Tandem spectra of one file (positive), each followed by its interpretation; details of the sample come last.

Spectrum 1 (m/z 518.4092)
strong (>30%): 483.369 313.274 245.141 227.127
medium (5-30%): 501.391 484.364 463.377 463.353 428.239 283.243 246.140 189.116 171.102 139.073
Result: Best ion formula, uncertain: C28H56NO7+. A better scan would help confirm this. Confidence 0.76. Observed at 7.7 min.

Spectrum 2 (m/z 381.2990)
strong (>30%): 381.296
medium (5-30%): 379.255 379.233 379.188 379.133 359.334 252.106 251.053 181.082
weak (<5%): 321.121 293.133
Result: Composition C21H42NaO4+; not identified further. This ion alone may not settle the call. Observed at 7.7 min.

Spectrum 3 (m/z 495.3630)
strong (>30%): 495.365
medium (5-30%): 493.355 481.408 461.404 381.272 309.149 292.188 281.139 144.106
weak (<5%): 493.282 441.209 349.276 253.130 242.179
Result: Best ion formula, uncertain: C27H52NaO6+. This ion alone may not settle the call. Observed at 7.7 min.

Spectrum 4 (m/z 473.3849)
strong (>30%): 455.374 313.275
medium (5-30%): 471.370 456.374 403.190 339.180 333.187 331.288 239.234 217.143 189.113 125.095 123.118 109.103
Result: Losses from the precursor: H2O to 455.374. Best ion formula, uncertain: C27H53O6+. A better scan would help confirm this. Confidence 0.85. Observed at 7.7 min.

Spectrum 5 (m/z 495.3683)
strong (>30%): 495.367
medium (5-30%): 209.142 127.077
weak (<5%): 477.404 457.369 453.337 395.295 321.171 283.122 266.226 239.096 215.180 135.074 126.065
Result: Best ion formula, uncertain: C27H52NaO6+. This ion alone may not settle the call. Observed at 7.8 min.

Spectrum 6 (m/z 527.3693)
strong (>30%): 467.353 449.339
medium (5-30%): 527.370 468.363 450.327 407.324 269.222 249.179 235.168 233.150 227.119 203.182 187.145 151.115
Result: Best ion formula, uncertain: C33H51O5+. A better scan would help confirm this. Confidence 0.89. Observed at 7.8 min.
Possible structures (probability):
  COC(=O)C12CCC3(C)C(=CCC4C5(C)CCC(=O)C(C)(C)C5CCC43C)C1CC(C)(C)C(OC(C)=O)C2 as [M+H]+ (0.31)
  COC(=O)C12CCC3(C)C(=CCC4C5(C)CCC(=O)C(C)(C)C5CCC43C)C1CC(C)(C)CC2OC(C)=O as [M+H]+ (0.04)
  COC(=O)C12CCC(C)(C)CC1C1=CCC3C4(C)CCC(=O)C(C)(C)C4CCC3(C)C1(COC(C)=O)CC2 as [M+H]+ (0.03)
  COC(=O)C12CCC(C)C(C)(O)C1C1=CCC3C4(C)CC(OC(C)=O)C(O)C(C)(C)C4CCC3(C)C1(C)CC2 as [M+H-H2O]+ (0.03)
  none of these (0.59)

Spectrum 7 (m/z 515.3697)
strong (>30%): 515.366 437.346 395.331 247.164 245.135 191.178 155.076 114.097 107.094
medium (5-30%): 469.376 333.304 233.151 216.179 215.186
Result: Formula: undetermined. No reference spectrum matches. Observed at 7.8 min.

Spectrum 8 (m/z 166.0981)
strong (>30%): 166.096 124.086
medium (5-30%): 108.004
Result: C8H12N3O+; most likely C8H11N3O as [M+H]+. No structure assigned. A better scan would help confirm this. Confidence 0.86. Observed at 7.8 min.

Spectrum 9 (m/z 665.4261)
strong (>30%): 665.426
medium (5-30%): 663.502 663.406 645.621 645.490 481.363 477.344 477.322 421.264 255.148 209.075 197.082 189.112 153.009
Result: Formula: undetermined. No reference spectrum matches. Observed at 7.8 min.

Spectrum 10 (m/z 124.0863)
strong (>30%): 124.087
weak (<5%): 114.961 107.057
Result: Best ion formula, uncertain: C6H10N3+. A better scan would help confirm this. Observed at 7.9 min.

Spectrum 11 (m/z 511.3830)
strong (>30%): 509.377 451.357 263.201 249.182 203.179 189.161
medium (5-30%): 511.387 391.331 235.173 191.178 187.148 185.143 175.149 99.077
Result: Formula: undetermined. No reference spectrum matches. Observed at 7.9 min.

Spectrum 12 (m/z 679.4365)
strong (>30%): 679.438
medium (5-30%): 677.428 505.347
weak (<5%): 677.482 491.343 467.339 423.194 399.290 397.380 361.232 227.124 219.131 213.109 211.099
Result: Composition C36H64NaO10+; not identified further. A better scan would help confirm this. Observed at 7.9 min.

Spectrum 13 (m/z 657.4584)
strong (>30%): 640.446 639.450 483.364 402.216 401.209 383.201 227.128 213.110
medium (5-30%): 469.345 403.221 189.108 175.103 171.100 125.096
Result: Losses from the precursor: H2O to 639.450. Composition C36H65O10+; not identified further. A better scan would help confirm this. Much of the strong signal is not assigned to this ion. Observed at 7.9 min.

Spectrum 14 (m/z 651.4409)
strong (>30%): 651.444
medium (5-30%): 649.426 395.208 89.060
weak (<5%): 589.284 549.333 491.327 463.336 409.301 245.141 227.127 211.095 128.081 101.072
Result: Best ion formula, uncertain: C35H64NaO9+. This ion alone may not settle the call. Observed at 8.0 min.

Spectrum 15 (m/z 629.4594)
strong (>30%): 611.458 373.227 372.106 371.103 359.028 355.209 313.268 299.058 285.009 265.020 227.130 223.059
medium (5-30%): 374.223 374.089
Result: Formula: undetermined. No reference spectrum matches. Observed at 8.0 min.

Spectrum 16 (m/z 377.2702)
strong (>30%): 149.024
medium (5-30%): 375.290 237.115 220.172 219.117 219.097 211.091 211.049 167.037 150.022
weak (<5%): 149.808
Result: C23H37O4+; most likely C23H36O4 as [M+H]+. No structure assigned. A better scan would help confirm this. Confidence 0.86. Observed at 8.0 min.
Possible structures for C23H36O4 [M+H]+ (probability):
  1-O-decyl 4-O-(3-methylbutyl) benzene-1,4-dicarboxylate, CCCCCCCCCCOC(=O)c1ccc(C(=O)OCCC(C)C)cc1 (0.07)
  4-O-decan-2-yl 1-O-pentyl benzene-1,4-dicarboxylate, CCCCCCCCC(C)OC(=O)c1ccc(C(=O)OCCCCC)cc1 (0.04)
  4-O-decyl 1-O-pentyl benzene-1,4-dicarboxylate, CCCCCCCCCCOC(=O)c1ccc(C(=O)OCCCCC)cc1 (0.03)
  2-O-decan-2-yl 1-O-pentyl benzene-1,2-dicarboxylate, CCCCCCCCC(C)OC(=O)c1ccccc1C(=O)OCCCCC (0.03)
  none of these (0.83)

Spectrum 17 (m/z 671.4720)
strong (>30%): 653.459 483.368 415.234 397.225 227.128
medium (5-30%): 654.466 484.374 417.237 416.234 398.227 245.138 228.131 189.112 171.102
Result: Losses from the precursor: H2O to 653.459. Fragments: 653.459 C37H65O9+, 483.368 C28H51O6+, 415.234 C21H35O8+, 227.128 C12H19O4+. Best ion formula, uncertain: C37H67O10+. Observed at 8.1 min.

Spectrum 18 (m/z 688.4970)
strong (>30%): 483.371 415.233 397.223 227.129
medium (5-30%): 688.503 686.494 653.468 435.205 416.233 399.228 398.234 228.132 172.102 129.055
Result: Best ion formula, uncertain: C37H70NO10+. Observed at 8.1 min.

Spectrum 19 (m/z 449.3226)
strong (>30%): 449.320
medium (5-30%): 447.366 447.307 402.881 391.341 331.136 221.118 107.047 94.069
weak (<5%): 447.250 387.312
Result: Best ion formula, uncertain: C25H46NaO5+. This ion alone may not settle the call. Observed at 8.1 min.

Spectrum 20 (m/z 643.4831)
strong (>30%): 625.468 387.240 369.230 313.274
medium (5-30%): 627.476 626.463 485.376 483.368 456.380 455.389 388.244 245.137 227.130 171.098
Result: Best ion formula, uncertain: C36H67O9+. A better scan would help confirm this. Observed at 8.1 min.

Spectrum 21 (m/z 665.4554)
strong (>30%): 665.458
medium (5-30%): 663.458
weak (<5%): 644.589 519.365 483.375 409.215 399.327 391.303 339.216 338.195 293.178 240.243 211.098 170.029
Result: Composition C36H66NaO9+; not identified further. This ion alone may not settle the call. Observed at 8.1 min.

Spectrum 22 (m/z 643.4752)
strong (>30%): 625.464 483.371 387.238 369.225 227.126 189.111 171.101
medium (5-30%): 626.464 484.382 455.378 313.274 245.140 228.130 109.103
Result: Losses from the precursor: H2O to 625.464. Fragments: 625.464 C36H65O8+, 387.238 C20H35O7+. Best ion formula, uncertain: C36H67O9+. Observed at 8.1 min.

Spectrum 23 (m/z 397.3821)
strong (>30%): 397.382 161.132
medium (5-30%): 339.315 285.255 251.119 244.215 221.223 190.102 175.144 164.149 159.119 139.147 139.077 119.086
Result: Best ion formula, uncertain: C29H49+. A better scan would help confirm this. Observed at 8.2 min.

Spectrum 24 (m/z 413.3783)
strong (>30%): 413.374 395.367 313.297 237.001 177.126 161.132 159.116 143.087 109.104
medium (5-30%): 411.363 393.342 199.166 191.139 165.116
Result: Losses from the precursor: H2O to 395.367. By mass alone: 159.116 C12H15+. Formula: undetermined. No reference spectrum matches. Observed at 8.3 min.

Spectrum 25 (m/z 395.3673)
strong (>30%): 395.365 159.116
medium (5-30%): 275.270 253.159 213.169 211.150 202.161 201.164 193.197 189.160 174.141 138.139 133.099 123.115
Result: Best ion formula, uncertain: C29H47+. A better scan would help confirm this. Observed at 8.3 min.

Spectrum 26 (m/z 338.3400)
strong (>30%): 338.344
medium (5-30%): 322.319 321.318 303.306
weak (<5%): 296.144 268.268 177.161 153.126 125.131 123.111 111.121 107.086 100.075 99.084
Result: Best ion formula, uncertain: C22H44NO+. Observed at 8.3 min.

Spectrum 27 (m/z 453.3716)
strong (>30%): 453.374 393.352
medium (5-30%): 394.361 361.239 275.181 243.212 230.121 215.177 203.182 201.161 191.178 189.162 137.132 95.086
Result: Losses from the precursor: C2H4O2 to 393.352. Peaks explained: 393.352 C29H45+, 243.212 C18H27+, 137.132 C10H17+, 95.086 C7H11+. Composition C31H49O2+; not identified further. Observed at 8.8 min.

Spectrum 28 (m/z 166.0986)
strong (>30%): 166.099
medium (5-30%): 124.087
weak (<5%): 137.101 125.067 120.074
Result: Losses from the precursor: C2H2O to 124.087. Best ion formula, uncertain: C8H12N3O+. A better scan would help confirm this. Confidence 0.63. Observed at 8.9 min.
Possible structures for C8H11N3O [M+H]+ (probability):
  N-(2,5-dimethylpyrimidin-4-yl)acetamide, CC(=O)Nc1nc(C)ncc1C (in silico) (0.04)
  N-(2,6-dimethylpyrimidin-4-yl)acetamide, CC(=O)Nc1cc(C)nc(C)n1 (in silico) (0.03)
  N-(4,6-dimethylpyrimidin-2-yl)acetamide, CC(=O)Nc1nc(C)cc(C)n1 (0.03)
  none of these (0.90)

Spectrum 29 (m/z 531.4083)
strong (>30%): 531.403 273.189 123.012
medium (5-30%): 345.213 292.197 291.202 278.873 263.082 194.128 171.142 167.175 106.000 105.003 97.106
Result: [M+H]+ of C30H58O5S; probably CCCCCCCCCCCCOC(=O)CCSCCC(=O)OCCCCCCC(O)CCCCC or a near isomer. Observed at 8.9 min.

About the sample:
Organism: Homo sapiens
MS platform: maXis
Preparation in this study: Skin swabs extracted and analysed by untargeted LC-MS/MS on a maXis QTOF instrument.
Material: skin swab
Clinical group: psoriasis
Title: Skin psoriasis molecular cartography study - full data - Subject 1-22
Tags: Skin, Psoriasis
Repository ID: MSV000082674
